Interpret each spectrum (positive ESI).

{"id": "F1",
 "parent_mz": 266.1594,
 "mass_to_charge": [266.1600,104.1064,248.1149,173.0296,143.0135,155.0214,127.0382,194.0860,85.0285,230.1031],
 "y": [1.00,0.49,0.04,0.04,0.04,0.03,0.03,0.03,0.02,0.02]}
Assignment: Tentatively C[N+](C)(C)CCOC1OC(CO)C(O)C(O)C1O or a related isomer (C11H24NO6, [M]+). A better scan would help confirm this. Confidence 0.56. Elutes at 0.2 min.
Ranked candidates for C11H24NO6 [M]+: C[N+](C)(C)CCOC1OC(CO)C(O)C(O)C1O, p=56%; other, p=44%
Fragment ions: 266.1600: C11H24NO6+ (precursor); 127.0382: C6H7O3+; 104.1064: C5H14NO+; 85.0285: C4H5O2+

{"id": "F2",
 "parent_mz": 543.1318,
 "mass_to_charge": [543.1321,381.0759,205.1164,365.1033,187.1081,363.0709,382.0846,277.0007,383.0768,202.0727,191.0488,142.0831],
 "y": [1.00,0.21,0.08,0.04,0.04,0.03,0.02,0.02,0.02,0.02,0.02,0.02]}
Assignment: Composition C21H28NaO15+; not identified further. A better scan would help confirm this. Elutes at 0.2 min.

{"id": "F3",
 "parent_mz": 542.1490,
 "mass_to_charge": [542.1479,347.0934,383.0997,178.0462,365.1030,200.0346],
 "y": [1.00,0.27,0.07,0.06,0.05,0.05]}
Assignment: Likely formula C21H29NO14 ([M+Na]+, ion C21H29NNaO14+). A better scan would help confirm this. Confidence 0.85. Elutes at 2.9 min.
Ranked candidates for C21H29NO14 [M+Na]+: COc1ccc2c(c1)OC(OC1OC(COC3OC(CO)C(O)C(O)C3O)C(O)C(O)C1O)C(=O)N2 (in silico), p=12%; O=C1C(COC2OC(COC3OC(CO)C(O)C(O)C3O)C(O)C(O)C2O)Oc2ccccc2N1O (in silico), p=3%; other, p=85%
Fragment ions: 542.1479: C21H29NNaO14+ (precursor); 383.0997: C20H17NO7+•; 347.0934: C12H20NaO10+; 200.0346: C11H6NO3+

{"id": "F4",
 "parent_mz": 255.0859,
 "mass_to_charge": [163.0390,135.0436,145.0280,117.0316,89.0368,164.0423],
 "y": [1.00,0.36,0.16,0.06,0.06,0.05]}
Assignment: Tentatively O=C(C=Cc1ccc(O)c(O)c1)OCC(O)CO (C12H14O6, [M+H]+). Class: Cinnamic acids and derivatives. Confidence 0.60. Elutes at 3.0 min.
Ranked candidates for C12H14O6 [M+H]+: O=C(C=Cc1ccc(O)c(O)c1)OCC(O)CO, p=60%; O=C(C=Cc1ccc(O)c(O)c1)OC(CO)CO, p=13%; other, p=27%
Fragment ions: 163.0390: C9H7O3+ loss of C3H8O3; 145.0280: C9H5O2+; 135.0436: C8H7O2+

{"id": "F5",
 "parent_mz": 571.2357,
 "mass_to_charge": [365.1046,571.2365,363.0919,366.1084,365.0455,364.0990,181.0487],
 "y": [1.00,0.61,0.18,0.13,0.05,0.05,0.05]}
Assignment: Likely formula C25H40O13 ([M+Na]+, ion C25H40NaO13+). Confidence 0.74. Elutes at 3.0 min.
Fragment ions: 571.2365: C25H40NaO13+ (precursor); 365.1046: C12H22NaO11+; 363.0919: C14H19O11+; 181.0487: C9H9O4+

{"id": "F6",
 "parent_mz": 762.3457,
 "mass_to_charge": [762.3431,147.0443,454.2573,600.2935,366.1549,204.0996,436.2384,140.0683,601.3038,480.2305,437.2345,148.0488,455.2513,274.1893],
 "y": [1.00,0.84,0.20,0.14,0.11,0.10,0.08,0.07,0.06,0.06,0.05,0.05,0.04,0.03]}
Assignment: Likely formula C37H51N3O14 ([M+H]+, ion C37H52N3O14+). Confidence 0.83. Elutes at 3.1 min.
Ranked candidates for C37H51N3O14 [M+H]+: O=C(C=Cc1ccc(OC2OC(CO)C(O)C(O)C2O)cc1)NCCCCNCCCNC(=O)C=Cc1ccc(OC2OC(CO)C(O)C(O)C2O)cc1 (in silico), p=13%; other, p=87%
Fragment ions: 762.3431: C37H52N3O14+ (precursor); 454.2573: C27H36NO5+; 366.1549: C18H24NO7+; 147.0443: C9H7O2+

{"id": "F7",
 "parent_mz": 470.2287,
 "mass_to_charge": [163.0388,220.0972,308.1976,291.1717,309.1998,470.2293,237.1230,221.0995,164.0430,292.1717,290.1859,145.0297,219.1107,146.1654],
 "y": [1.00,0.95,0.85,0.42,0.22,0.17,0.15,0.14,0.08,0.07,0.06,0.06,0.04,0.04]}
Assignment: Tentatively NCCCN(CCCCNC(=O)C=Cc1ccc(O)c(O)c1)C(=O)C=Cc1ccc(O)c(O)c1 or a related isomer (C25H31N3O6, [M+H]+). Confidence 0.52. Elutes at 3.5 min.
Ranked candidates for C25H31N3O6 [M+H]+: Di-caffeoyl-spermidine, O=C(C=Cc1ccc(O)c(O)c1)NCCCCNCCCNC(=O)C=Cc1ccc(O)c(O)c1, p=30%; NCCCCN(CCCNC(=O)C=Cc1ccc(O)c(O)c1)C(=O)C=Cc1ccc(O)c(O)c1, p=11%; NCCCN(CCCCNC(=O)C=Cc1ccc(O)c(O)c1)C(=O)C=Cc1ccc(O)c(O)c1, p=6%; other, p=53%
Fragment ions: 470.2293: C25H32N3O6+ (precursor); 308.1976: C16H26N3O3+; 290.1859: C16H24N3O2+; 237.1230: C12H17N2O3+; 220.0972: C12H14NO3+; 163.0388: C9H7O3+; 146.1654: C7H20N3+

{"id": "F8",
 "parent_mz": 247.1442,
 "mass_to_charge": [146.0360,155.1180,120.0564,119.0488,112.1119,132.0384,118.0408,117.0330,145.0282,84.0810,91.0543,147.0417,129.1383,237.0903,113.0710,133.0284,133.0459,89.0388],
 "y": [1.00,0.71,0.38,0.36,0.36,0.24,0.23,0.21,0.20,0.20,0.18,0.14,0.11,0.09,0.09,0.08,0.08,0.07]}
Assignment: Tentative composition C14H19N2O2+. This ion alone may not settle the call. Confidence 0.64. Elutes at 3.5 min.
Fragment ions: 155.1180: C8H15N2O+ loss of C6H4O; 146.0360: C9H6O2+•; 145.0282: C9H5O2+; 133.0284: C8H5O2+; 120.0564: C8H8O+•; 119.0488: C8H7O+; 118.0408: C8H6O+•; 117.0330: C8H5O+; 113.0710: C5H9N2O+; 112.1119: C7H14N+; 91.0543: C7H7+; 89.0388: C7H5+; 84.0810: C5H10N+

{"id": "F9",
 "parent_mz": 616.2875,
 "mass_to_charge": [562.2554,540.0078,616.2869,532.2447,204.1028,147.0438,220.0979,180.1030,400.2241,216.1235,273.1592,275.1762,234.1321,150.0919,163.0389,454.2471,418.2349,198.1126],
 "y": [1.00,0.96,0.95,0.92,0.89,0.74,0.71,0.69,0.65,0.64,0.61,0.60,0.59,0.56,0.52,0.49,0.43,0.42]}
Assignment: Losses from the precursor: 3 H2O to 562.2554. Fragments with one fitting formula: 150.0919 C9H12NO+. Formula: undetermined. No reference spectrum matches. Elutes at 3.6 min.

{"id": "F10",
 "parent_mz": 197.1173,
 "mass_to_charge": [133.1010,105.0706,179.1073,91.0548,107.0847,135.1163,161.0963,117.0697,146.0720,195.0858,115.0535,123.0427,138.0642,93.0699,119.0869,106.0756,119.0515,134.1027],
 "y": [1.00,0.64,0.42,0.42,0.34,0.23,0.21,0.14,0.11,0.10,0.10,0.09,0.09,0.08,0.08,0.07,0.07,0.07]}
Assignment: Likely Loliolide, CC1(C)CC(O)CC2(C)OC(=O)C=C12 (C11H16O3, [M+H]+). Confidence 0.87. Elutes at 3.7 min.
Ranked candidates for C11H16O3 [M+H]+: Loliolide, CC1(C)CC(O)CC2(C)OC(=O)C=C12, p=87%; other, p=13%
Fragment ions: 179.1073: C11H15O2+ loss of H2O; 161.0963: C11H13O+ loss of 2 H2O; 146.0720: C10H10O+•; 135.1163: C10H15+ loss of CH2O3; 133.1010: C10H13+ loss of CH2O2 + H2O; 117.0697: C9H9+ loss of C2H8O3; 115.0535: C9H7+ loss of C2H10O3; 107.0847: C8H11+ loss of C3H6O3; 105.0706: C8H9+ loss of C3H8O3; 93.0699: C7H9+; 91.0548: C7H7+

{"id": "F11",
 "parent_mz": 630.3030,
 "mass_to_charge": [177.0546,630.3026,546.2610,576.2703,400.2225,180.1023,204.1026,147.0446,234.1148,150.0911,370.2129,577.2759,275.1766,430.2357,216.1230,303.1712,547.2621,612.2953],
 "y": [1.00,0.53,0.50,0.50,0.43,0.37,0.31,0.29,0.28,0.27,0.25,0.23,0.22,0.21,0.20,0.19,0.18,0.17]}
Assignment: Likely formula C32H43N3O10 ([M+H]+, ion C32H44N3O10+). Confidence 0.83. Elutes at 3.8 min.
Fragment ions: 630.3026: C32H44N3O10+ (precursor); 576.2703: C32H38N3O7+ loss of 3 H2O; 546.2610: C31H36N3O6+ loss of CH8O4; 430.2357: C25H34O6+•; 400.2225: C22H30N3O4+; 370.2129: C21H28N3O3+; 303.1712: C17H23N2O3+; 234.1148: C16H14N2+•; 216.1230: C10H18NO4+; 204.1026: C12H14NO2+; 180.1023: C10H14NO2+; 177.0546: C10H9O3+; 150.0911: C9H12NO+; 147.0446: C9H7O2+

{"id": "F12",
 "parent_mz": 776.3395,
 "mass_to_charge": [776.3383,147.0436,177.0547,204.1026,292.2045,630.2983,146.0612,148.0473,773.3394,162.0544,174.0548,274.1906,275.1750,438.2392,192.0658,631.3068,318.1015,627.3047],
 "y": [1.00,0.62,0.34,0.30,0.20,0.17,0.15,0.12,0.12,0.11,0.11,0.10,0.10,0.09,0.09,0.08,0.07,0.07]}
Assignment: Likely formula C41H49N3O12 ([M+H]+, ion C41H50N3O12+). Confidence 0.89. Elutes at 4.1 min.
Fragment ions: 776.3383: C41H50N3O12+ (precursor); 630.2983: C39H40N3O5+; 627.3047: C37H43N2O7+; 438.2392: C25H32N3O4+; 318.1015: C22H12N3+; 275.1750: C16H23N2O2+; 274.1906: C16H24N3O+; 204.1026: C12H14NO2+; 192.0658: C10H10NO3+; 177.0547: C10H9O3+; 174.0548: C10H8NO2+; 162.0544: C9H8NO2+; 147.0436: C9H7O2+

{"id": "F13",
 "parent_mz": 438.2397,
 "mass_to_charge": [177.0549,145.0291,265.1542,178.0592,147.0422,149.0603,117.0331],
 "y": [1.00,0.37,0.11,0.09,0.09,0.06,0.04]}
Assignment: Tentatively Dicoumaroyl Spermidine, O=C(C=Cc1ccc(O)cc1)NCCCCNCCCNC(=O)C=Cc1ccc(O)cc1 (C25H31N3O4, [M+H]+). Confidence 0.55. Elutes at 4.3 min.
Ranked candidates for C25H31N3O4 [M+H]+: Dicoumaroyl Spermidine, O=C(C=Cc1ccc(O)cc1)NCCCCNCCCNC(=O)C=Cc1ccc(O)cc1, p=55%; NCCCNCCCCN(C(=O)C=Cc1ccc(O)cc1)C(=O)C=Cc1ccc(O)cc1, p=4%; other, p=41%
Fragment ions: 265.1542: C14H21N2O3+; 177.0549: C10H9O3+; 149.0603: C9H9O2+; 145.0291: C9H5O2+; 117.0331: C8H5O+

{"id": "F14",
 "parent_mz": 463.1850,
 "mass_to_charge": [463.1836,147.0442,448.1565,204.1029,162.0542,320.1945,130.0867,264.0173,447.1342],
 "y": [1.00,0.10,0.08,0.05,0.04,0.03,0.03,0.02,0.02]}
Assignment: Composition C24H28N2NaO6+; not identified further. This ion alone may not settle the call. Elutes at 4.3 min.

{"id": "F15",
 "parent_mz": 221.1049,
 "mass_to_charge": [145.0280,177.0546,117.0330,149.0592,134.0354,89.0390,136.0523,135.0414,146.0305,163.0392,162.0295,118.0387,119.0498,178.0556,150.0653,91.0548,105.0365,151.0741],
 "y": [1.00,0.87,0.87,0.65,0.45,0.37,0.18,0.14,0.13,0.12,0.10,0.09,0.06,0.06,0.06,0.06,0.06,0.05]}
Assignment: Reads as calcium adduct ion (CaC6H19N3O3+). Confidence 0.62. Elutes at 4.5 min.

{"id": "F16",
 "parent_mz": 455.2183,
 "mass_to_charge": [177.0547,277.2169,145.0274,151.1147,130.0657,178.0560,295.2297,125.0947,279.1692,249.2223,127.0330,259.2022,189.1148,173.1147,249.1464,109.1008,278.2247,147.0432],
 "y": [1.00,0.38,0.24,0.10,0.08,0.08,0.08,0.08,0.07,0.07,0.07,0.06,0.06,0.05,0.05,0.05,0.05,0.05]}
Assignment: Tentative composition C25H31N2O6+. Confidence 0.54. Elutes at 4.7 min.
Fragment ions: 279.1692: C15H23N2O3+; 177.0547: C10H9O3+; 147.0432: C9H7O2+; 145.0274: C9H5O2+; 130.0657: C9H8N+; 109.1008: C8H13+

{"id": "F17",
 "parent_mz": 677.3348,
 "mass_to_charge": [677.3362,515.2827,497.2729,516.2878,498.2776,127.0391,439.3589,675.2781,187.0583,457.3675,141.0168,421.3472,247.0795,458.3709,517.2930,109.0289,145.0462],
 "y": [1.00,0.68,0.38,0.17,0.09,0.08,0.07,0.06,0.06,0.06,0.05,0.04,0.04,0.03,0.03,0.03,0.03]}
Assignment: Losses from the precursor: C6H10O5 to 515.2827. Fragments with one fitting formula: 127.0391 C6H7O3+. Formula: undetermined. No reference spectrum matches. Elutes at 4.8 min.

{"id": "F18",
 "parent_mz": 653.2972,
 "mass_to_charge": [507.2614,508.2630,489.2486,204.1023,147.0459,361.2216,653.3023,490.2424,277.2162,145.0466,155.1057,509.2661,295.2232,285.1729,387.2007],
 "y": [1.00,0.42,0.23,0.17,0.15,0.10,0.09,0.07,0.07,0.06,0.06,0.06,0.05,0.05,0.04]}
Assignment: Tentative composition C37H41N4O7+. Confidence 0.79. Elutes at 4.8 min.
Fragment ions: 653.3023: C37H41N4O7+ (precursor); 489.2486: C28H33N4O4+; 277.2162: C18H29O2+; 204.1023: C12H14NO2+; 155.1057: C9H15O2+

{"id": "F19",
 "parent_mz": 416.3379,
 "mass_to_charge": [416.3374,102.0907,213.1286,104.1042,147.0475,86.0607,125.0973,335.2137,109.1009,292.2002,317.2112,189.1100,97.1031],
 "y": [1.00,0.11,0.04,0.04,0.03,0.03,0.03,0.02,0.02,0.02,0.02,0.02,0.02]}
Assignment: Tentative composition C23H46NO5+. Elutes at 4.8 min.

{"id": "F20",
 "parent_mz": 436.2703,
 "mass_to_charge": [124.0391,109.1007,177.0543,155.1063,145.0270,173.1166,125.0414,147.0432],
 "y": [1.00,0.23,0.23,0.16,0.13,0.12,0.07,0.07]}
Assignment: Fragments with one fitting formula: 155.1063 C9H15O2+, 124.0391 C6H6NO2+, 109.1007 C8H13+. Formula: undetermined. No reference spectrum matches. Elutes at 4.9 min.

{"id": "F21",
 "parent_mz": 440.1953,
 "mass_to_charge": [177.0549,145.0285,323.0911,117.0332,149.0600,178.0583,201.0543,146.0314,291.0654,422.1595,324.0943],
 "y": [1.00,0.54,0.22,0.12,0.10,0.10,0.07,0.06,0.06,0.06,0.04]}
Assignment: Likely metal adduct ion. Confidence 0.59. Elutes at 4.9 min.

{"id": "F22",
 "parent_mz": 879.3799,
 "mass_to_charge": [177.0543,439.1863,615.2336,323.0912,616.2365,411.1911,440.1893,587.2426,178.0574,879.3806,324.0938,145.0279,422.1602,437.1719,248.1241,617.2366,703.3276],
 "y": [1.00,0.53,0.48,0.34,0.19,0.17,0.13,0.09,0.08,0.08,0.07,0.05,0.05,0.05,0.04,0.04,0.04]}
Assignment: Likely formula C48H54N4O12 ([M+H]+, ion C48H55N4O12+). Confidence 0.74. Elutes at 4.9 min.
Fragment ions: 879.3806: C48H55N4O12+ (precursor); 615.2336: C34H35N2O9+; 587.2426: C38H35O6+; 439.1863: C24H27N2O6+; 437.1719: C24H25N2O6+; 422.1602: C24H24NO6+; 411.1911: C23H27N2O5+; 323.0912: C19H15O5+; 248.1241: C9H18N3O5+; 177.0543: C10H9O3+; 145.0279: C9H5O2+

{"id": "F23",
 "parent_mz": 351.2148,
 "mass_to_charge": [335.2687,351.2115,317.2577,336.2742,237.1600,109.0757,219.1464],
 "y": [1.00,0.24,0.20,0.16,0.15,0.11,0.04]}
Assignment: Tentative composition C18H32NaO5+. A better scan would help confirm this. Some main peaks are unassigned, so the spectrum may be mixed. Elutes at 5.0 min.

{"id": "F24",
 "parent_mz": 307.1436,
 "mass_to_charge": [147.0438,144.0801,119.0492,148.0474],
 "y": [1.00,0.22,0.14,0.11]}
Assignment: Tentatively O=C(C=Cc1ccc(O)cc1)NCCc1c[nH]c2ccccc12 (C19H18N2O2, [M+H]+). Class: Indoles and derivatives. Confidence 0.57. Elutes at 5.1 min.
Ranked candidates for C19H18N2O2 [M+H]+: O=C(C=Cc1ccc(O)cc1)NCCc1c[nH]c2ccccc12, p=57%; O=C(C=Cc1ccc(O)cc1)NCCc1cc2ccccc2[nH]1, p=3%; other, p=40%
Fragment ions: 147.0438: C9H7O2+; 144.0801: C10H10N+; 119.0492: C8H7O+

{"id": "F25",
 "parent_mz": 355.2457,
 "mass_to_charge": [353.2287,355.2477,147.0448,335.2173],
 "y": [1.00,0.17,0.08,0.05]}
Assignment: Composition C18H36NaO5+; not identified further. This ion alone may not settle the call. Elutes at 5.2 min.

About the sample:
Source given for the study: food metagenome
Mass spectrometer: maXis
Study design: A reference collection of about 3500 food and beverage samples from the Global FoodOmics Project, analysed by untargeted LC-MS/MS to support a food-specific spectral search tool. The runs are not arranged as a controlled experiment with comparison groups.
Extract: ethanol
Material: food and beverage
Method: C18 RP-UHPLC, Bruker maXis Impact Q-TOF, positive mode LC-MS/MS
Data set: Global Foodomics dataset 3500
